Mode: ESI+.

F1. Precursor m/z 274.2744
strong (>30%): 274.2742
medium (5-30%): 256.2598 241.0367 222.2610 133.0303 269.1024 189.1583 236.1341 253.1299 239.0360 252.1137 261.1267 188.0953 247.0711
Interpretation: Ion formula probably C16H36NO2+. A better scan would help confirm this. Much of the strong signal is not assigned to this ion. RT = 6.3 min

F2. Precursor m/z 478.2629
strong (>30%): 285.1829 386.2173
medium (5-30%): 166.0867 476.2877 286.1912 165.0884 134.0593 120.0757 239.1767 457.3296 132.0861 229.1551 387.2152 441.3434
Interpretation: Small ions: 166.0867 C9H12NO2+. Formula: undetermined. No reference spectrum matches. RT = 6.3 min

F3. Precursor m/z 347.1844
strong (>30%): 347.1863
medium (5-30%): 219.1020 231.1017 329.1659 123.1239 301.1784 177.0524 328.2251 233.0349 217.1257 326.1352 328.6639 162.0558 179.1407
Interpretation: The ion is C20H27O5+. RT = 6.3 min

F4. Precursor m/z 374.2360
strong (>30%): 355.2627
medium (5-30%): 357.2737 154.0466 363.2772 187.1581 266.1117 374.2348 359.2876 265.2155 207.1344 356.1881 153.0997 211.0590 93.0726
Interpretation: Ion formula probably C19H36NO4S+. A better scan would help confirm this. Much of the strong signal is not assigned to this ion. RT = 6.3 min

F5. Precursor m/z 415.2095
strong (>30%): 119.0854 [C9H11+]
medium (5-30%): 135.0793 120.0896 415.2096 [C24H31O6+ (precursor)] 413.2699 107.0832
weak (<5%): 131.0829 253.1911 413.3405 145.1004 [C11H13+] 340.2310 173.1408 248.1196 368.6588
Interpretation: C24H31O6+; most likely C24H30O6 as [M+H]+. No structure assigned. A better scan would help confirm this. (p = 0.75). RT = 6.4 min

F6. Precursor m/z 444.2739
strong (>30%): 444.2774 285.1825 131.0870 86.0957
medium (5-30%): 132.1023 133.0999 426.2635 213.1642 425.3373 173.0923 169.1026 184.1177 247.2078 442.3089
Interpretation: Mass differences fit H2O to 426.2635. Small ions: 173.0923 C7H13N2O3+, 132.1023 C6H14NO2+. Formula: undetermined. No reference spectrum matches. RT = 6.2 min

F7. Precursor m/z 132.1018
strong (>30%): 86.0959 [C5H12N+] 132.1018 [C6H14NO2+ (precursor)]
medium (5-30%): 87.0983 104.0043 122.0109 90.9036 113.9589
Interpretation: C6H14NO2+; most likely C6H13NO2 as [M+H]+. No structure assigned. A better scan would help confirm this. (p = 0.87). RT = 6.3 min.
Ranked candidates for C6H13NO2 [M+H]+: Isoleucine, CCC(C)C(N)C(=O)O (23%); Leucine, CC(C)CC(N)C(=O)O (5%); not listed (72%)

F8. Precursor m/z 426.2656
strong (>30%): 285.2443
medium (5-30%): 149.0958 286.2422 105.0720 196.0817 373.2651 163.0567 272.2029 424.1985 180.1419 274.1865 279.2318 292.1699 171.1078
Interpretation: Small ions: 149.0958 C10H13O+. Formula: undetermined. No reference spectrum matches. RT = 6.3 min

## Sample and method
Organism: Mus musculus
MS platform: maXis
Antibiotics: none
Time: 4 months
Treatment: high-fat diet
Method: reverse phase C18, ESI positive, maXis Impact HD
Genotype: Cd8a knockout
Strain: FVB
Extract: ethanol-water (9:1)
Health: FVB NASH driven HCC, CD8ko
Material: feces
Dataset: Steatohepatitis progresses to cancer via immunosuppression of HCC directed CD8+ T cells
